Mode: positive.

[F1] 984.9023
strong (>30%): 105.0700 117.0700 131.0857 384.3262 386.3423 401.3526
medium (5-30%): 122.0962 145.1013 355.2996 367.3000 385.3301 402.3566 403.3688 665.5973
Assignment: No annotation. Retention time: 1314 s.

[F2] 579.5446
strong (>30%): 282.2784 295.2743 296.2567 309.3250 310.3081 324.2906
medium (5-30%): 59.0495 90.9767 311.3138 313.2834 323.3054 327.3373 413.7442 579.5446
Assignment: Tentative composition C36H71N2O3+. Retention time: 1315 s.

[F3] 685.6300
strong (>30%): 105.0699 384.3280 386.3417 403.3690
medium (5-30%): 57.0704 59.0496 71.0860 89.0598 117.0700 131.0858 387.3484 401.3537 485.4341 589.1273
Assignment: C44H81N2O3+; most likely C44H80N2O3 as [M+H]+. No structure assigned. Retention time: 1317 s.
Ranked candidates for C44H80N2O3 [M+H]+: CCCCCCCCCCCCCCCCCC(=O)NCc1cccc(CNC(=O)CCCCCCCCCCC(O)CCCCCC)c1, p=30%; other, p=70%

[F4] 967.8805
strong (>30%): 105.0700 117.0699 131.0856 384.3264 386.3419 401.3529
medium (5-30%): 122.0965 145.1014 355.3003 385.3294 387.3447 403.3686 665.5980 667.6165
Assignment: Not annotated. Retention time: 1321 s.

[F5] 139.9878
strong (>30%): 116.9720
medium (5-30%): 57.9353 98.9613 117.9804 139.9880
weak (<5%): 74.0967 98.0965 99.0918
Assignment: Reads as nickel adduct ion (NiC4H6N2+). Retention time: 1322 s.

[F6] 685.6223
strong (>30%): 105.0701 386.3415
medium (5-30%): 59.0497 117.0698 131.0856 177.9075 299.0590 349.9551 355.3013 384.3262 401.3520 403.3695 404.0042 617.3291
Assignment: C44H81N2O3+; most likely C44H80N2O3 as [M+H]+. No structure assigned. Retention time: 1327 s.
Ranked candidates for C44H80N2O3 [M+H]+: CCCCCCCCCCCCCCCCCC(=O)NCc1cccc(CNC(=O)CCCCCCCCCCC(O)CCCCCC)c1, p=30%; other, p=70%

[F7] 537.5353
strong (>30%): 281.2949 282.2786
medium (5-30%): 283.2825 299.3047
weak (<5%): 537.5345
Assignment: [M+H]+ of C34H68N2O2; a weak lead is N-[2-(hexadecanoylamino)ethyl]hexadecanamide, CCCCCCCCCCCCCCCC(=O)NCCNC(=O)CCCCCCCCCCCCCCC or something close to it. Retention time: 1336 s.
Ranked candidates for C34H68N2O2 [M+H]+: N-[2-(hexadecanoylamino)ethyl]hexadecanamide, CCCCCCCCCCCCCCCC(=O)NCCNC(=O)CCCCCCCCCCCCCCC, p=68%; other, p=32%

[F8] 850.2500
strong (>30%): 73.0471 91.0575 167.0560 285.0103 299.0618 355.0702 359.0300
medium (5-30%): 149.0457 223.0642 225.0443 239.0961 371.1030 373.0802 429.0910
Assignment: Likely siloxane background ion. Retention time: 1349 s.

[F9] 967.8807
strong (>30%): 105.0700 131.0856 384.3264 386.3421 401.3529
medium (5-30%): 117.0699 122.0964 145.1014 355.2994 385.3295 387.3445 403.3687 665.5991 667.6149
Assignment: Unassigned. Retention time: 1353 s.

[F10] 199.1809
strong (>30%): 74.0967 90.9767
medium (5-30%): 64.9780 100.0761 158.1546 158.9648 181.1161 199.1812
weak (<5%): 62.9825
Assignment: Tentative composition C11H23N2O+. The call may need more than this one scan. Much of the strong signal is not assigned to this ion. Retention time: 1356 s.

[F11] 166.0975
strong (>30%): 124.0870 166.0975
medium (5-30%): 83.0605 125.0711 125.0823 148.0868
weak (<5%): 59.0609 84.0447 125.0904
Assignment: Neutral losses: C2H2O to 124.0870. C8H12N3O+; most likely C8H11N3O as [M+H]+. No structure assigned. Retention time: 1364 s.
Ranked candidates for C8H11N3O [M+H]+: N-(2,5-dimethylpyrimidin-4-yl)acetamide, CC(=O)Nc1nc(C)ncc1C (in silico), p=9%; CC(=O)Nc1cnc(C)nc1C (in silico), p=4%; CC(=O)Nc1nc(C)cnc1C (in silico), p=4%; other, p=83%

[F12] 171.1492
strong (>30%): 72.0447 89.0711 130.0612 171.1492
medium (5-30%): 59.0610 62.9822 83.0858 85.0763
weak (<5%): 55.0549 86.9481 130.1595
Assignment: Tentatively 3-Cyclohexyl-1,1-dimethylurea, CN(C)C(=O)NC1CCCCC1 (C9H18N2O, [M+H]+). Retention time: 1367 s.
Ranked candidates for C9H18N2O [M+H]+: 3-Cyclohexyl-1,1-dimethylurea, CN(C)C(=O)NC1CCCCC1, p=55%; other, p=45%

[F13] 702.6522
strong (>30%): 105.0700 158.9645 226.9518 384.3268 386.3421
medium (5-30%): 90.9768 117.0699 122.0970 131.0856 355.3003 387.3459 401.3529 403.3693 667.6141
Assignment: Neutral losses: H2O + NH3 to 667.6141. Retention time: 1369 s.

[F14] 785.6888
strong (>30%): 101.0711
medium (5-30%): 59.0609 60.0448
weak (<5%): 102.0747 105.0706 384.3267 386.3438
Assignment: Unassigned. Retention time: 1369 s.

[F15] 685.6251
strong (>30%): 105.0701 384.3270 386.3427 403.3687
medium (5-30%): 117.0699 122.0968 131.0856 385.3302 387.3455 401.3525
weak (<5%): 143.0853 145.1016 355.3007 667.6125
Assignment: C44H81N2O3+; most likely C44H80N2O3 as [M+H]+. No structure assigned. Retention time: 1374 s.
Ranked candidates for C44H80N2O3 [M+H]+: CCCCCCCCCCCCCCCCCC(=O)NCc1cccc(CNC(=O)CCCCCCCCCCC(O)CCCCCC)c1, p=30%; other, p=70%

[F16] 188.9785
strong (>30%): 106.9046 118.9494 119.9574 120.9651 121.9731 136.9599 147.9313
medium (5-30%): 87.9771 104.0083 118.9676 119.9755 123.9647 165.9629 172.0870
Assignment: Likely inorganic or metal-containing ion. Retention time: 1376 s.

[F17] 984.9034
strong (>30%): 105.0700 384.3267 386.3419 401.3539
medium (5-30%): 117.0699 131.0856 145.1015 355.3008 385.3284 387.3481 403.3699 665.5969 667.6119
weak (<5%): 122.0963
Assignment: Not annotated. Retention time: 1379 s.

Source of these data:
Instrument: Q-Exactive plus
Study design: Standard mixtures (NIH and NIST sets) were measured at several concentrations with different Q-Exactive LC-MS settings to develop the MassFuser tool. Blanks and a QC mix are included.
Run type: blank
Project: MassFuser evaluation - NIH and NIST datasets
